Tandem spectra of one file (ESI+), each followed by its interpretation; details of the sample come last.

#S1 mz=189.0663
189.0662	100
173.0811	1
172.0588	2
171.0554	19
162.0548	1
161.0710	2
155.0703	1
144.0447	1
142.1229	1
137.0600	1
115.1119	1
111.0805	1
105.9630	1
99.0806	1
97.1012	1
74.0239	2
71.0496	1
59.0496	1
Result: Likely formula C10H8N2O2 ([M+H]+, ion C10H9N2O2+). RT 2.0 min.
Chance of each structure for C10H8N2O2 [M+H]+: 6-(6-oxo-1H-pyridin-2-yl)-1H-pyridin-2-one, O=c1cccc(-c2cccc(=O)[nH]2)[nH]1, p=0.39; 5-(6-oxo-1H-pyridin-3-yl)-1H-pyridin-2-one, O=c1ccc(-c2ccc(=O)[nH]c2)c[nH]1, p=0.09; O=c1[nH]cc2c3c(c[nH]c(=O)c13)CC2, p=0.05; Damirone C, O=C1C=C2NCCc3c[nH]c(c32)C1=O, p=0.03; none of these, p=0.44
Peak assignments: 74.0239 C2H4NO2+ loss of C8H5N; 161.0710 C9H9N2O+ loss of CO; 162.0548 C9H8NO2+ loss of HCN; 171.0554 C10H7N2O+ loss of H2O; 189.0662 C10H9N2O2+ precursor

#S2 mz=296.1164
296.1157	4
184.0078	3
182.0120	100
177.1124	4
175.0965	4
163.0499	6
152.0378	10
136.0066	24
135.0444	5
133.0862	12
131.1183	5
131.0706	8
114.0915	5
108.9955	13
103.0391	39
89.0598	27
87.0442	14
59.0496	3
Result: Likely formula C11H21NO6S ([M+H]+, ion C11H22NO6S+). RT 2.0 min.
Chance of each structure for C11H21NO6S [M+H]+: CCCCCC(=O)CC(NCCS(=O)(=O)O)C(=O)O (in silico), p=0.15; none of these, p=0.85
Peak assignments: 87.0442 C4H7O2+; 89.0598 C4H9O2+; 103.0391 C4H7O3+ loss of C7H15NO3S; 108.9955 C2H5O3S+ loss of C9H17NO3; 114.0915 C6H12NO+ loss of C5H10O5S; 131.0706 C6H11O3+ loss of C5H11NO3S; 133.0862 C6H13O3+ loss of C5H9NO3S; 135.0444 C8H7O2+ loss of C3H15NO4S; 136.0066 C3H6NO3S+ loss of C8H16O3; 152.0378 C4H10NO3S+ loss of C7H12O3; 182.0120 C4H8NO5S+ loss of C7H14O; 296.1157 C11H22NO6S+ precursor

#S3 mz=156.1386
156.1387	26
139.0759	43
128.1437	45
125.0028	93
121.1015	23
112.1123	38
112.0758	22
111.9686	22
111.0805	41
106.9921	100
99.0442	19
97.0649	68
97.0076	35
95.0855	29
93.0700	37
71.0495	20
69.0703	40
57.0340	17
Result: The ion is C9H18NO+. RT 2.2 min.
Peak assignments: 57.0340 C3H5O+ loss of C6H13N; 69.0703 C5H9+ loss of C4H9NO; 71.0495 C4H7O+ loss of C5H11N; 93.0700 C7H9+ loss of C2H9NO; 95.0855 C7H11+ loss of C2H7NO; 97.0649 C6H9O+ loss of C3H9N; 111.0805 C7H11O+ loss of C2H7N; 112.0758 C6H10NO+ loss of C3H8; 112.1123 C7H14N+ loss of C2H4O; 121.1015 C9H13+ loss of H2O + NH3; 128.1437 C8H18N+ loss of CO; 156.1387 C9H18NO+ precursor

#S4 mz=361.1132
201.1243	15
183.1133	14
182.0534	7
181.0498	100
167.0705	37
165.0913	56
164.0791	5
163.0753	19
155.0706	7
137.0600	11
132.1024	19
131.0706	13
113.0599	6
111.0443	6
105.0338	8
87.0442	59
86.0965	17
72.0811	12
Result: Precursor loses C6H12O6 to 181.0498. Fragments with one fitting formula: 155.0706 C8H11O3+, 132.1024 C6H14NO2+, 131.0706 C6H11O3+, 113.0599 C6H9O2+, 111.0443 C6H7O2+, 87.0442 C4H7O2+, 86.0965 C5H12N+, 72.0811 C4H10N+. No formula scored well. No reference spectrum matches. RT 2.2 min.

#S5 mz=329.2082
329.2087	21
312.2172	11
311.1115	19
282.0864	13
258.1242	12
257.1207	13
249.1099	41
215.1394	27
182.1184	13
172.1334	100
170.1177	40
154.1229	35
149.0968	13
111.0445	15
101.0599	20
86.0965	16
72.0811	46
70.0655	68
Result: Fragments with one fitting formula: 172.1334 C9H18NO2+, 170.1177 C9H16NO2+, 154.1229 C9H16NO+, 149.0968 C10H13O+, 111.0445 C6H7O2+, 101.0599 C5H9O2+, 86.0965 C5H12N+, 72.0811 C4H10N+, 70.0655 C4H8N+. Candidate ion formulas, none certain: C16H29N2O5+ (score 0.11, explains 71%). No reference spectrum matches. RT 2.4 min.

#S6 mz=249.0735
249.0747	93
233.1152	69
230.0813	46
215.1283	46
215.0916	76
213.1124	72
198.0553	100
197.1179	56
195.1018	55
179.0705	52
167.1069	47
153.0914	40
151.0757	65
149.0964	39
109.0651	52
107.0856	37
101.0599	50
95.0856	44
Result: Likely formula C11H14O5 ([M+Na]+, ion C11H14NaO5+). Another ion of the same compound would help confirm this. RT 2.4 min.
Peak assignments: 95.0856 C7H11+ loss of C4H3NaO5; 101.0599 C5H9O2+ loss of C6H5NaO3; 107.0856 C8H11+ loss of C3H3NaO5; 109.0651 C7H9O+ loss of C4H5NaO4; 151.0757 C9H11O2+ loss of C2H3NaO3; 153.0914 C9H13O2+ loss of C2HNaO3; 179.0705 C10H11O3+ loss of CH3NaO2; 249.0747 C11H14NaO5+ precursor

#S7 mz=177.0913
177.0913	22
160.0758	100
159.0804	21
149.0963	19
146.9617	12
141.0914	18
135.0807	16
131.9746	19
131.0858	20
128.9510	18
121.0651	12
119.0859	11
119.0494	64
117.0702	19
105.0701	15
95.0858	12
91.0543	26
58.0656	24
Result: The ion is C11H13O2+. RT 2.4 min.
Chance of each structure for C11H12O2 [M+H]+: Allyl phenylacetate, C=CCOC(=O)Cc1ccccc1, p=0.14; 2-prop-2-enoxycycloocta-2,4,6-trien-1-one, C=CCOC1=CC=CC=CCC1=O, p=0.09; CC1C=C2C(=O)OC3C=CC(C1)C23 (in silico), p=0.03; none of these, p=0.74
Peak assignments: 91.0543 C7H7+ loss of C4H6O2; 95.0858 C7H11+ loss of C4H2O2; 105.0701 C8H9+ loss of C3H4O2; 117.0702 C9H9+ loss of C2H4O2; 119.0494 C8H7O+ loss of C3H6O; 119.0859 C9H11+ loss of C2H2O2; 121.0651 C8H9O+ loss of C3H4O; 131.0858 C10H11+ loss of CH2O2; 135.0807 C9H11O+ loss of C2H2O; 149.0963 C10H13O+ loss of CO; 159.0804 C11H11O+ loss of H2O; 177.0913 C11H13O2+ precursor

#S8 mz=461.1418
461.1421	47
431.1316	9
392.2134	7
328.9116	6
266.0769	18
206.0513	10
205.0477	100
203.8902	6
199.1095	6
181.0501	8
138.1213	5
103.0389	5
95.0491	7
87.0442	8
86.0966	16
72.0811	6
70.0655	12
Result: Fragments with one fitting formula: 103.0389 C4H7O3+, 95.0491 C6H7O+, 87.0442 C4H7O2+, 86.0966 C5H12N+, 72.0811 C4H10N+, 70.0655 C4H8N+. No formula scored well. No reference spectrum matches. RT 2.5 min.

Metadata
Source: Homo sapiens
Instrument: Q Exactive
Study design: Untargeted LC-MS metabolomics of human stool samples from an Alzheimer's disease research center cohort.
This injection: material: stool
Project: U19 Stanford ADRC Samples
MassIVE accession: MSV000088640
